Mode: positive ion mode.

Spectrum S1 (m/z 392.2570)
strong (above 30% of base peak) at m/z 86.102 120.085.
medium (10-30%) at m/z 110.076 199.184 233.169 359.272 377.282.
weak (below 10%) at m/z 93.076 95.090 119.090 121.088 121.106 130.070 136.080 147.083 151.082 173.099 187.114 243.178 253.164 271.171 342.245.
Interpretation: C21H34N3O4+; most likely C21H33N3O4 as [M+H]+. No structure assigned. Some main peaks are unassigned, so the spectrum may be mixed. tR 4.0 min.

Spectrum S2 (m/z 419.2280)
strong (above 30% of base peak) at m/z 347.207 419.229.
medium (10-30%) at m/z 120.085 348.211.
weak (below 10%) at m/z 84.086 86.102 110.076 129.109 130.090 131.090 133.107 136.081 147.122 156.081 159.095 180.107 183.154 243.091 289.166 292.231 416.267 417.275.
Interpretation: C18H36NaO9+; most likely C18H36O9 as [M+Na]+. No structure assigned. Likely class: Carboxylic acids and derivatives. This scan alone may not settle the call. Confidence 0.83. tR 4.0 min.
Ranked candidates for C18H36O9 [M+Na]+: CCCOCCOCCOCCOCCOCCOCCOCCC(=O)O (0.05); O=C(O)CCOCCCOCCCOCCCOCCCOCC(O)CO (in silico) (0.03); CC(C)OCCOCCOCCOCCOCCOCCOCCC(=O)O (0.03); other (0.89)

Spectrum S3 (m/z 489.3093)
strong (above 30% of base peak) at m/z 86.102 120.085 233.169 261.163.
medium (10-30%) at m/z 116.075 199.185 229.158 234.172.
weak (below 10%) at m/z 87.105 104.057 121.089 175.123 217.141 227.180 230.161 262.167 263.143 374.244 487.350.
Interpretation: C26H41N4O5+; most likely C26H40N4O5 as [M+H]+. No structure assigned. Some main peaks are unassigned, so the spectrum may be mixed. tR 4.1 min.

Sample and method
Species: Mus musculus
Acquired on: impact
Study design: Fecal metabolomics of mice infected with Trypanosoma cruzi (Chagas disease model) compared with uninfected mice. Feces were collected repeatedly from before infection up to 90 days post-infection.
This injection: treatment: Trypanosoma cruzi infection (CL+Luc); material: feces; infection phase: post; time: day 64 post-infection; extract: 50% methanol; health: Chagas disease (infected); latitude and longitude as deposited: 32.84 N, 117.26 W; method: LC-MS C18 positive ESI, maXis Impact
Accession: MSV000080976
